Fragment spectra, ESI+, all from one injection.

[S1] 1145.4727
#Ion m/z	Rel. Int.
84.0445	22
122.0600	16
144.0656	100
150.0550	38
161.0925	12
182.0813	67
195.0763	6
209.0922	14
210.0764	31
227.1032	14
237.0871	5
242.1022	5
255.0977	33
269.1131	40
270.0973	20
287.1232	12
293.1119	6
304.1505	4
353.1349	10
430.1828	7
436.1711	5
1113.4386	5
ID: Fragments with one fitting formula: 161.0925 C6H13N2O3+, 144.0656 C6H10NO3+, 122.0600 C7H8NO+, 84.0445 C4H6NO+. No formula scored well. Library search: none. RT = 324 s

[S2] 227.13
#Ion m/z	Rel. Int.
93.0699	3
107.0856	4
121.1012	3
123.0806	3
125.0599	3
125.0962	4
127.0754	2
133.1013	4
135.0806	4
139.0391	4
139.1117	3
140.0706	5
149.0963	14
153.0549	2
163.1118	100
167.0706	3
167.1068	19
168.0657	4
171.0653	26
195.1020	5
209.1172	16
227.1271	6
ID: Fragments with one fitting formula: 163.1118 C11H15O+, 149.0963 C10H13O+. No formula scored well. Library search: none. RT = 379 s

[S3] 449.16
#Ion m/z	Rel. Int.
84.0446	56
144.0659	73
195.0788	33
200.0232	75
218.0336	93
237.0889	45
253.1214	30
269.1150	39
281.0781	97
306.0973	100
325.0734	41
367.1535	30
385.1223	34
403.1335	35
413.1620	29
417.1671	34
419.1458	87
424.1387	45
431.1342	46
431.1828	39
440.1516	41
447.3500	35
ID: Fragments with one fitting formula: 144.0659 C6H10NO3+, 84.0446 C4H6NO+. No formula scored well. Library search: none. RT = 290 s

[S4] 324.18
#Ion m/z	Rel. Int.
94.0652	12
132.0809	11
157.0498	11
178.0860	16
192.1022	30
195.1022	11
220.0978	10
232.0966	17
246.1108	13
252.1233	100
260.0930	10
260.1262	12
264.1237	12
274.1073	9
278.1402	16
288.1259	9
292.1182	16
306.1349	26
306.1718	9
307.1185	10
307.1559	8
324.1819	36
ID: Fragments with one fitting formula: 157.0498 C7H9O4+, 132.0809 C9H10N+, 94.0652 C6H8N+. No formula scored well. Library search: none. RT = 285 s

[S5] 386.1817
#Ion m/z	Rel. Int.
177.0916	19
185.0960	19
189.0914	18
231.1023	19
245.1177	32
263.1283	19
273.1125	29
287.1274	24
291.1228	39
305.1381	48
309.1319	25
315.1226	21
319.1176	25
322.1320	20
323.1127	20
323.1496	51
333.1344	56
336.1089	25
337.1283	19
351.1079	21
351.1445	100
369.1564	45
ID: No formula scored well. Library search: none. RT = 303 s

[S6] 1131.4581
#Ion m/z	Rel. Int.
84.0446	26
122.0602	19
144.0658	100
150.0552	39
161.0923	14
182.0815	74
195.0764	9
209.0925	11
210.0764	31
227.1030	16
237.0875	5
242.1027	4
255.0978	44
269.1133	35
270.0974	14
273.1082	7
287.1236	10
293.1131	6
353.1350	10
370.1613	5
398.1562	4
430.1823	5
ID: Fragments with one fitting formula: 161.0923 C6H13N2O3+, 144.0658 C6H10NO3+, 122.0602 C7H8NO+, 84.0446 C4H6NO+. No formula scored well. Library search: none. RT = 299 s

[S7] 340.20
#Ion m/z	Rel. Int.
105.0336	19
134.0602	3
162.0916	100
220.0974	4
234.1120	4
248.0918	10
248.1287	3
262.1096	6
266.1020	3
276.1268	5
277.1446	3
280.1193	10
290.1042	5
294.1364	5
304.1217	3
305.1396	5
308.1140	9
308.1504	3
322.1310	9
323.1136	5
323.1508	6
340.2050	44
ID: Likely metal adduct ion. RT = 300 s

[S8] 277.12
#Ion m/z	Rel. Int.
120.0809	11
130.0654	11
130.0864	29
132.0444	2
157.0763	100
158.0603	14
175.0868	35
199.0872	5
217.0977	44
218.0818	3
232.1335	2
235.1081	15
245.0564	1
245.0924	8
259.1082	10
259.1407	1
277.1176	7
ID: Fragments with one fitting formula: 157.0763 C10H9N2+, 130.0864 C6H12NO2+, 130.0654 C9H8N+, 120.0809 C8H10N+. No formula scored well. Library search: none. RT = 261 s

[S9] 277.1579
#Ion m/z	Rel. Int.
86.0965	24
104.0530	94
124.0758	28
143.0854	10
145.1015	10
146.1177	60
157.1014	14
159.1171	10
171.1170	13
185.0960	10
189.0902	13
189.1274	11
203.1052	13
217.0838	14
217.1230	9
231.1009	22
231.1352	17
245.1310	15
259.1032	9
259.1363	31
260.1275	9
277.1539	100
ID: Fragments with one fitting formula: 171.1170 C13H15+, 159.1171 C12H15+, 146.1177 C7H16NO2+, 143.0854 C11H11+, 86.0965 C5H12N+. No formula scored well. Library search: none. RT = 283 s

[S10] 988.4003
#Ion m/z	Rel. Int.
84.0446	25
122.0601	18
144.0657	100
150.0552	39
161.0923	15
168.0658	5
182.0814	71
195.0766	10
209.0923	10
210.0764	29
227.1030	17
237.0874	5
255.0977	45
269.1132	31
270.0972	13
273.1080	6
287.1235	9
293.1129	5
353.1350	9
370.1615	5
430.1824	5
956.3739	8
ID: Fragments with one fitting formula: 161.0923 C6H13N2O3+, 144.0657 C6H10NO3+, 122.0601 C7H8NO+, 84.0446 C4H6NO+. No formula scored well. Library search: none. RT = 280 s

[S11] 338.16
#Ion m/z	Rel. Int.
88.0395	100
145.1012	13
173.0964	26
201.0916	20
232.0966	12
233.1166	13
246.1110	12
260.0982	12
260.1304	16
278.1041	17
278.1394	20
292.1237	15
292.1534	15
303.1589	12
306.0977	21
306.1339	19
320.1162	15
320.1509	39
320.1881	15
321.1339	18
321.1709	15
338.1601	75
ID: Fragments with one fitting formula: 88.0395 C3H6NO2+. No formula scored well. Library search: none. RT = 310 s

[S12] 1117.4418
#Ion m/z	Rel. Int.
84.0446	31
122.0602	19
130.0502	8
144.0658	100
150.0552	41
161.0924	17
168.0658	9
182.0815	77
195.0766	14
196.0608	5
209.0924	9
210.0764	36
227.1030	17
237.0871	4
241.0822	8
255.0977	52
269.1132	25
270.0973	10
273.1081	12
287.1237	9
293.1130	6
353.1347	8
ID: Fragments with one fitting formula: 168.0658 C8H10NO3+, 161.0924 C6H13N2O3+, 144.0658 C6H10NO3+, 130.0502 C5H8NO3+, 122.0602 C7H8NO+, 84.0446 C4H6NO+. No formula scored well. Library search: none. RT = 273 s

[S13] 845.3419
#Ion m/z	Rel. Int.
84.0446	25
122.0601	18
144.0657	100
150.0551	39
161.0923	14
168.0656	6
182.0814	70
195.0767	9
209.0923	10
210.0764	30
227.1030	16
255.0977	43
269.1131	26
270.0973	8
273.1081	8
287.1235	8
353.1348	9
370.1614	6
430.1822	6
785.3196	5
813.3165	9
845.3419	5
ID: Fragments with one fitting formula: 168.0656 C8H10NO3+, 161.0923 C6H13N2O3+, 144.0657 C6H10NO3+, 122.0601 C7H8NO+, 84.0446 C4H6NO+. No formula scored well. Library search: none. RT = 261 s

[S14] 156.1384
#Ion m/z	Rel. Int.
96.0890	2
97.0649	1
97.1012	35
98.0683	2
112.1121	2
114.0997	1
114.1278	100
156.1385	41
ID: Fragments with one fitting formula: 114.1278 C7H16N+, 97.1012 C7H13+. No formula scored well. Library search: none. RT = 386 s

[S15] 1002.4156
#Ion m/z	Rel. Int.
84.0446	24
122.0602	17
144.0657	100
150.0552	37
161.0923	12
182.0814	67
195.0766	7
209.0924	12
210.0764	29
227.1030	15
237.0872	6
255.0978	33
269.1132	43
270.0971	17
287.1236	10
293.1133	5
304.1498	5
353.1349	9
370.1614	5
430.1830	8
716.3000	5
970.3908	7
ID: Fragments with one fitting formula: 161.0923 C6H13N2O3+, 144.0657 C6H10NO3+, 122.0602 C7H8NO+, 84.0446 C4H6NO+. No formula scored well. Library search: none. RT = 307 s

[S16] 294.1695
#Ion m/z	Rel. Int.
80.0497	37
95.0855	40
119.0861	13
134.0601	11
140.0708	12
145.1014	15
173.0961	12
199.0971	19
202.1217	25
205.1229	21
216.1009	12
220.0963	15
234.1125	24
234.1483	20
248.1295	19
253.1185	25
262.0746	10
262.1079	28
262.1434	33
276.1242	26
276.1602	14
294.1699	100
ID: Fragments with one fitting formula: 140.0708 C7H10NO2+, 119.0861 C9H11+, 95.0855 C7H11+, 80.0497 C5H6N+. No formula scored well. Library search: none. RT = 333 s

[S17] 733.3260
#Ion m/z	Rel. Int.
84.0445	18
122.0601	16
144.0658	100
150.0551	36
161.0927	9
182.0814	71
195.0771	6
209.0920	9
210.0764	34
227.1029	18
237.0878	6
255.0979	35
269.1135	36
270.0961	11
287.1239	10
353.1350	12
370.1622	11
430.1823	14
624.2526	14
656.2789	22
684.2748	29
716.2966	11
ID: Fragments with one fitting formula: 161.0927 C6H13N2O3+, 144.0658 C6H10NO3+, 122.0601 C7H8NO+, 84.0445 C4H6NO+. No formula scored well. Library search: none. RT = 266 s

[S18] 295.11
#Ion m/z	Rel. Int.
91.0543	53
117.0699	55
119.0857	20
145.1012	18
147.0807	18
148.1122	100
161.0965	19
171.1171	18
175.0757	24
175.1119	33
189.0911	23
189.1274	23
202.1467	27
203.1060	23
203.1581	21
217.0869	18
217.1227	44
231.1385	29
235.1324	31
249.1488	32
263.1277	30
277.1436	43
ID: Fragments with one fitting formula: 171.1171 C13H15+, 148.1122 C10H14N+, 119.0857 C9H11+, 117.0699 C9H9+, 91.0543 C7H7+. No formula scored well. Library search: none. RT = 404 s

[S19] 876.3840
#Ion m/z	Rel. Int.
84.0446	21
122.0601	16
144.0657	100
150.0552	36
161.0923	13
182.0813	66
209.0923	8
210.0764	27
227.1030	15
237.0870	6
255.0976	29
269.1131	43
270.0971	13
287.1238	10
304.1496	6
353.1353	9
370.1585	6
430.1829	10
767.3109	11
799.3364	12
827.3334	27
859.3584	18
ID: Fragments with one fitting formula: 161.0923 C6H13N2O3+, 144.0657 C6H10NO3+, 122.0601 C7H8NO+, 84.0446 C4H6NO+. No formula scored well. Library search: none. RT = 290 s

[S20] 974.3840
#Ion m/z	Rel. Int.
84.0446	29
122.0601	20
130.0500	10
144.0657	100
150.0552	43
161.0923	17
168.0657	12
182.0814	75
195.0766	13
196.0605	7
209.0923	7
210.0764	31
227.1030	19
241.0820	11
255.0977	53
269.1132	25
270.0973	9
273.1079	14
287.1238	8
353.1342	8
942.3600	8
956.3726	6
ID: Fragments with one fitting formula: 168.0657 C8H10NO3+, 161.0923 C6H13N2O3+, 144.0657 C6H10NO3+, 130.0500 C5H8NO3+, 122.0601 C7H8NO+, 84.0446 C4H6NO+. No formula scored well. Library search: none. RT = 254 s

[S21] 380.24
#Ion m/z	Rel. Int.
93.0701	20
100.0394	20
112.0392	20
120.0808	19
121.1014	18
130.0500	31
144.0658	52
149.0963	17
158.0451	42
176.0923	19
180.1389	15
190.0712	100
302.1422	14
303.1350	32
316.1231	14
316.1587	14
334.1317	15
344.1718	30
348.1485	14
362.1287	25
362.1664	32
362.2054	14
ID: Fragments with one fitting formula: 158.0451 C6H8NO4+, 149.0963 C10H13O+, 144.0658 C6H10NO3+, 130.0500 C5H8NO3+, 121.1014 C9H13+, 120.0808 C8H10N+, 112.0392 C5H6NO2+, 100.0394 C4H6NO2+, 93.0701 C7H9+. No formula scored well. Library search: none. RT = 268 s

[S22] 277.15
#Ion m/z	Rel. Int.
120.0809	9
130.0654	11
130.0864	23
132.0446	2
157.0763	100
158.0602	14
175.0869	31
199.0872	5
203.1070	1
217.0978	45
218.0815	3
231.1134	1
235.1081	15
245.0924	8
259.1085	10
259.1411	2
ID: Fragments with one fitting formula: 157.0763 C10H9N2+, 130.0864 C6H12NO2+, 130.0654 C9H8N+, 120.0809 C8H10N+. No formula scored well. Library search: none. RT = 262 s

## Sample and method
Source given for the study: environmental samples
MS platform: Q Exactive
Method: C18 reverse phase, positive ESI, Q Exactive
Material: seawater dissolved organic matter
Latitude and longitude as deposited: 34.85 N, 121.44 W
Extract: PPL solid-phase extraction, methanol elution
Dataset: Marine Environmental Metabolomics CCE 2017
